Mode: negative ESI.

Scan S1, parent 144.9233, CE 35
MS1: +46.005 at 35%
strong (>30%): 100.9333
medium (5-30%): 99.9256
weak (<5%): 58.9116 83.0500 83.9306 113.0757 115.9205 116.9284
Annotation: Reads as inorganic or metal-containing ion. Confidence 0.80. Retention time: 252 s.

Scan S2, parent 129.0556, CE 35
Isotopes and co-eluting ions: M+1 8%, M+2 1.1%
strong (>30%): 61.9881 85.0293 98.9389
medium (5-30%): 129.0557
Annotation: Tentative composition C6H9O3-. Some main peaks are unassigned, so the spectrum may be mixed. Retention time: 252 s.

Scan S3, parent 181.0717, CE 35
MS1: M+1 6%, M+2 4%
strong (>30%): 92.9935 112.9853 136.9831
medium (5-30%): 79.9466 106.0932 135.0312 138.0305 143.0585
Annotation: Tentative composition C6H13O6-. Some main peaks are unassigned, so the spectrum may be mixed. Retention time: 252 s.

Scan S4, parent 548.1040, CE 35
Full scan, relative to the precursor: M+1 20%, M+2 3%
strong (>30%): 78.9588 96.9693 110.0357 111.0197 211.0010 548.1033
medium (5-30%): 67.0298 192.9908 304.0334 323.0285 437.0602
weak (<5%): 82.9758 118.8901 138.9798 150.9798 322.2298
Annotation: [M-H]- of C18H24N5O13P; a weak lead is Nc1ccn(C2OC(CO)C(OP(=O)(O)OCC3OC(n4ccc(=O)[nH]c4=O)C(O)C3O)C2O)c(=O)n1 or something close to it. Class: Pyrimidine nucleotides. Confidence 0.52. Retention time: 253 s.
Fragment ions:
- 67.0298 C3H3N2-
- 78.9588 O3P-
- 96.9693 H2O4P-
- 110.0357 C4H4N3O-
- 111.0197 C4H3N2O2-
- 138.9798 C2H4O5P-
- 211.0010 C5H8O7P-
- 304.0334 C9H11N3O7P-
- 323.0285 C9H12N2O9P-
- 437.0602 C14H18N2O12P-
- 548.1033 C18H23N5O13P- (precursor)
Structure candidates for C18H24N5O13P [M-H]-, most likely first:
- Nc1ccn(C2OC(CO)C(OP(=O)(O)OCC3OC(n4ccc(=O)[nH]c4=O)C(O)C3O)C2O)c(=O)n1 (0.41)
- Nc1ccn(C2OC(COP(=O)(O)OC3C(CO)OC(n4ccc(=O)[nH]c4=O)C3O)C(O)C2O)c(=O)n1 (0.28)
- not listed (0.31)

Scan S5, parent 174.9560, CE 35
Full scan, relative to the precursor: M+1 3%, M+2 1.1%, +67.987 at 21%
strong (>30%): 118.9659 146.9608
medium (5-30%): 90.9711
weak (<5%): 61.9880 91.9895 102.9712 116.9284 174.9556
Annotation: Probably not a sample metabolite as such: calcium adduct ion, CaC3H3O6-. Confidence 0.89. Retention time: 253 s.

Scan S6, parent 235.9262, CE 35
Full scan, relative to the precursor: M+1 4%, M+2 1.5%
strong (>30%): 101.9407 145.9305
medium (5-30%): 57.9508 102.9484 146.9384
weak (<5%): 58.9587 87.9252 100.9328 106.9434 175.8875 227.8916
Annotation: Reads as inorganic or metal-containing ion. Confidence 0.80. Retention time: 253 s.

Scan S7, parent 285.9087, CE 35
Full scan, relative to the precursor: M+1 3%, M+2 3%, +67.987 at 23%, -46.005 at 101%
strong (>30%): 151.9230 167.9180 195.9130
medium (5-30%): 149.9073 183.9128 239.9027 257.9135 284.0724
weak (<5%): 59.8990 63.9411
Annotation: Reads as inorganic or metal-containing ion. Confidence 0.80. Retention time: 254 s.

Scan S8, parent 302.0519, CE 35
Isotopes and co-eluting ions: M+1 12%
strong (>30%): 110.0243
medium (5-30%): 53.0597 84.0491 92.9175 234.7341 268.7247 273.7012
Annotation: Tentative composition C11H12NO9-. Retention time: 254 s.

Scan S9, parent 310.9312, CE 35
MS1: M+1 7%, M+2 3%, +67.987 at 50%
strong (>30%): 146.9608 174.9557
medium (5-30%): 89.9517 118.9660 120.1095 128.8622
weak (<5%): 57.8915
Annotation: Reads as inorganic or metal-containing ion. Confidence 0.80. Retention time: 254 s.

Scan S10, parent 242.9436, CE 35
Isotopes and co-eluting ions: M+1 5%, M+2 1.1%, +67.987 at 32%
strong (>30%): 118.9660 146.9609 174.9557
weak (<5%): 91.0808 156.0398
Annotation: Reads as inorganic or metal-containing ion. This scan alone may not settle the call. Confidence 0.78. Retention time: 255 s.

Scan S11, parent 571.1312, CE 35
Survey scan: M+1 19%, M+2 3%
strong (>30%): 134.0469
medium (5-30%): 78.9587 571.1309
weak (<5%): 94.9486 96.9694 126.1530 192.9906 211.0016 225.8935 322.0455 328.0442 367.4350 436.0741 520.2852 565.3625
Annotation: [M-H]- of C19H25N8O11P; a weak lead is Nc1ccn(C2OC(COP(=O)(O)OC3C(CO)OC(n4cnc5c(N)ncnc54)C3O)C(O)C2O)c(=O)n1 or something close to it. Class: Pyrimidine nucleotides. Confidence 0.52. Retention time: 255 s.
Fragment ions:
- 78.9587 O3P-
- 134.0469 C5H4N5-
- 571.1309 C19H24N8O11P- (precursor)
Structure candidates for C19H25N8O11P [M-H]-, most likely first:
- Nc1ccn(C2OC(COP(=O)(O)OC3C(CO)OC(n4cnc5c(N)ncnc54)C3O)C(O)C2O)c(=O)n1 (0.28)
- CpA, Nc1ccn(C2OC(CO)C(OP(=O)(O)OCC3OC(n4cnc5c(N)ncnc54)C(O)C3O)C2O)c(=O)n1 (0.20)
- Nc1ccn(C2OC(CO)C(O)C2OP(=O)(O)OCC2OC(n3cnc4c(N)ncnc43)C(O)C2O)c(=O)n1 (0.13)
- Nc1ccn(C2OC(COP(=O)(O)OC3C(O)C(CO)OC3n3cnc4c(N)ncnc43)C(O)C2O)c(=O)n1 (0.07)
- not listed (0.32)

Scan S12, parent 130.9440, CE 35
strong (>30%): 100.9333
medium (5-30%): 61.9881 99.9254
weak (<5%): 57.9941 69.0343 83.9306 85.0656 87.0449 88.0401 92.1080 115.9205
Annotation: Reads as inorganic or metal-containing ion. Confidence 0.80. Retention time: 255 s.

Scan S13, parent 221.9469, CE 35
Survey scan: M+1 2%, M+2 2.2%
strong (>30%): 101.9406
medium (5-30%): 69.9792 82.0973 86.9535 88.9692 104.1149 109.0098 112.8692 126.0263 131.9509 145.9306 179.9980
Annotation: Reads as inorganic or metal-containing ion. Confidence 0.80. Retention time: 256 s.

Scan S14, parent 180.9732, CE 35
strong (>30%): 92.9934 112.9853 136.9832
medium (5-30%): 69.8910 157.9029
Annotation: [M-H+HCOONa]- of C2HF3O2, probably Trifluoroacetic acid, O=C(O)C(F)(F)F. Another ion of the same compound would help confirm this. Confidence 0.74. The spectrum may be mixed. Retention time: 256 s.
Fragment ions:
- 112.9853 C2F3O2- (CHNaO2 lost)
- 136.9832 C2HF3NaO2- (CO2 lost)

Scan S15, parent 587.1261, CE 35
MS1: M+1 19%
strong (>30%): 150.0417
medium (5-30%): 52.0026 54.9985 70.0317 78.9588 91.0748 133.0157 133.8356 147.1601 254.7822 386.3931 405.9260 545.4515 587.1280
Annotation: [M-H]- of C19H25N8O12P; a weak lead is Nc1ccn(C2OC(COP(=O)(O)OC3C(CO)OC(n4cnc5c(=O)[nH]c(N)nc54)C3O)C(O)C2O)c(=O)n1 or something close to it. Confidence 0.51. Retention time: 256 s.
Fragment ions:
- 78.9588 O3P-
- 150.0417 C5H4N5O-
- 587.1280 C19H24N8O12P- (precursor)
Structure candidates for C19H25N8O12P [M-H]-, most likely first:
- Nc1ccn(C2OC(COP(=O)(O)OC3C(CO)OC(n4cnc5c(=O)[nH]c(N)nc54)C3O)C(O)C2O)c(=O)n1 (0.35)
- N=c1ccn(C2OC(CO)C(O)C2OP(=O)(O)OCC2OC(n3cnc4c(O)nc(=N)[nH]c43)C(O)C2O)c(O)n1 (0.12)
- Nc1ccn(C2OC(CO)C(OP(=O)(O)OCC3OC(n4cnc5c(=O)[nH]c(N)nc54)C(O)C3O)C2O)c(=O)n1 (0.07)
- Nc1ccn(C2OC(COP(=O)(O)OC3C(O)C(CO)OC3n3cnc4c(=O)[nH]c(N)nc43)C(O)C2O)c(=O)n1 (0.05)
- Nc1nc2c(ncn2C2OC(CO)C(OP(=O)(O)OC3C(CO)OC(n4ccc(=O)[nH]c4=O)C3N)C2O)c(=O)[nH]1 (0.03)
- not listed (0.38)

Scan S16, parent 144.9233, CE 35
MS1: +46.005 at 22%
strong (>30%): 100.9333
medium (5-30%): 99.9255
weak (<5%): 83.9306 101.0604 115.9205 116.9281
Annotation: Reads as inorganic or metal-containing ion. Confidence 0.80. Retention time: 257 s.

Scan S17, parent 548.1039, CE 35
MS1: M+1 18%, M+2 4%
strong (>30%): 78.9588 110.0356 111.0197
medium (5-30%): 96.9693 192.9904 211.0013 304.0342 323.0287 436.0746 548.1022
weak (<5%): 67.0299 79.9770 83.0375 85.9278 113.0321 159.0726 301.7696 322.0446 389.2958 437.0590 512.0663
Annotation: [M-H]- of C18H24N5O13P; a weak lead is Nc1ccn(C2OC(COP(=O)(O)OC3C(CO)OC(n4ccc(=O)[nH]c4=O)C3O)C(O)C2O)c(=O)n1 or something close to it. Class: Pyrimidine nucleotides. Confidence 0.52. Retention time: 257 s.
Fragment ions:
- 78.9588 O3P-
- 96.9693 H2O4P-
- 110.0356 C4H4N3O-
- 111.0197 C4H3N2O2-
- 192.9904 C5H6O6P-
- 304.0342 C9H11N3O7P-
- 323.0287 C9H12N2O9P-
- 548.1022 C18H23N5O13P- (precursor)
Structure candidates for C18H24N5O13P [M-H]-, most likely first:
- Nc1ccn(C2OC(COP(=O)(O)OC3C(CO)OC(n4ccc(=O)[nH]c4=O)C3O)C(O)C2O)c(=O)n1 (0.34)
- Nc1ccn(C2OC(CO)C(OP(=O)(O)OCC3OC(n4ccc(=O)[nH]c4=O)C(O)C3O)C2O)c(=O)n1 (0.34)
- Nc1ccn(C2OC(COP(=O)(O)OC3C(O)C(CO)OC3n3ccc(=O)[nH]c3=O)C(O)C2O)c(=O)n1 (0.03)
- not listed (0.29)

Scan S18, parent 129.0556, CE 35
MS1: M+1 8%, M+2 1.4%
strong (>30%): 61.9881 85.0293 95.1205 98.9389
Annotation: The ion is C6H9O3-. This scan alone may not settle the call. Some main peaks are unassigned, so the spectrum may be mixed. Retention time: 258 s.

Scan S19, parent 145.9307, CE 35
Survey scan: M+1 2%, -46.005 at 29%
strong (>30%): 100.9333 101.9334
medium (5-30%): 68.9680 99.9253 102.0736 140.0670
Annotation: Reads as inorganic or metal-containing ion. Confidence 0.80. Retention time: 258 s.

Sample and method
Organism or sample type: Homo sapiens
Instrument: Thermo Fusion Tribrid Orbitrap
Sample metadata: material: colon biopsy; treatment: before FMT-AID; clinical group: ulcerative colitis; chromatography: Reversed phase; ACQUITY UPLC CSH C18 (100 x 1 mm, 1.7 um); factor: Pre-FMT; sample source: Biopsy
Title: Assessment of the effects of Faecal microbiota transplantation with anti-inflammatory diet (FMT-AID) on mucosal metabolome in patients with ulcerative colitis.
